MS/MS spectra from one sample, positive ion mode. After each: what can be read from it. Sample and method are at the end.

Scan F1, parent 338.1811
70.0658 192 C4H8N+
74.0970 449 C4H12N+
84.0815 175 C5H10N+
85.0290 232 C4H5O2+
87.0445 376 C4H7O2+
98.0605 243 C5H8NO+
130.0863 999 C6H12NO2+
306.1530 416
320.1210 272
320.1874 184
Interpretation: Ion C14H28NO8+, likely [M+H]+ of C14H27NO8; structure open. This scan alone may not settle the call. Eluted at 1.6 min.

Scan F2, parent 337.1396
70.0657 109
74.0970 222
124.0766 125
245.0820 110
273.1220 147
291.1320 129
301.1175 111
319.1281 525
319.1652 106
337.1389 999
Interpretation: Best ion formula, uncertain: C16H21N2O6+. Eluted at 1.6 min.

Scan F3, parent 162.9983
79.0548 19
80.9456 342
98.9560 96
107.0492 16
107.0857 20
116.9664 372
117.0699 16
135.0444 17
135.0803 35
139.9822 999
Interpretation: Likely inorganic or metal-containing ion. Eluted at 1.6 min.

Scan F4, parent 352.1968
70.0659 77 C4H8N+
74.0606 139 C3H8NO+
74.0971 999 C4H12N+
87.0443 223 C4H7O2+
98.0603 127 C5H8NO+
130.0861 401 C6H12NO2+
144.1018 79 C7H14NO2+
219.7559 102
320.1714 215 C14H26NO7+
334.1328 76
Interpretation: Best ion formula, uncertain: C15H30NO8+. This scan alone may not settle the call. Eluted at 1.6 min.

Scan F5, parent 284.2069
70.0655 54
83.0496 47 C5H7O+
84.0448 54
89.0603 999 C4H9O2+
133.0862 504 C6H13O3+
177.1120 104
195.1226 60 C8H19O5+
239.1490 376 C10H23O6+
266.1017 70
269.9776 96
Interpretation: [M+NH4]+ of C12H26O6; best candidate, uncertain: 3,6,9,12,15-Pentaoxaheptadecan-1-ol, CCOCCOCCOCCOCCOCCO. Likely class: Organooxygen compounds. Eluted at 1.7 min.
Candidates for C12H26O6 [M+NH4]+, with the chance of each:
- 52% 3,6,9,12,15-Pentaoxaheptadecan-1-ol, CCOCCOCCOCCOCCOCCO
- 48% not listed

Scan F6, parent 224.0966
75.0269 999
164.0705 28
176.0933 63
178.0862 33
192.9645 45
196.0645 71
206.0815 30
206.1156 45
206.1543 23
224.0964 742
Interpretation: No annotation. Eluted at 1.6 min.

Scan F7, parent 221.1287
73.0477 80
91.0583 106
146.0839 77 C9H10N2+•
160.9534 38
175.1232 198 C11H15N2+
179.0819 40 C9H11N2O2+
185.1646 39
203.0820 40
203.1182 499 C12H15N2O+
221.1287 999 C12H17N2O2+ (precursor)
Interpretation: Ion C12H17N2O2+, likely [M+H]+ of C12H16N2O2; structure open. Eluted at 1.6 min.

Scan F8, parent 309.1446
136.0761 79 C8H10NO+
219.0010 101
249.1224 77
263.1024 78
263.1388 73
273.1227 81
277.1180 76
291.0972 203
291.1343 346 C15H19N2O4+
309.1451 999 C15H21N2O5+ (precursor)
Interpretation: Ion C15H21N2O5+, likely [M+H]+ of C15H20N2O5; structure open. Eluted at 1.6 min.

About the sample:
Source given for the study: environmental samples
Acquired on: Q Exactive HF
Preparation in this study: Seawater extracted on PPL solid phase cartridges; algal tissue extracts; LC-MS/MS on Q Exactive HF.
Sample metadata: setting: kelp forest site 2; material: seawater dissolved organic matter; water position: Mid_water; extract: PPL solid phase extraction
Dataset: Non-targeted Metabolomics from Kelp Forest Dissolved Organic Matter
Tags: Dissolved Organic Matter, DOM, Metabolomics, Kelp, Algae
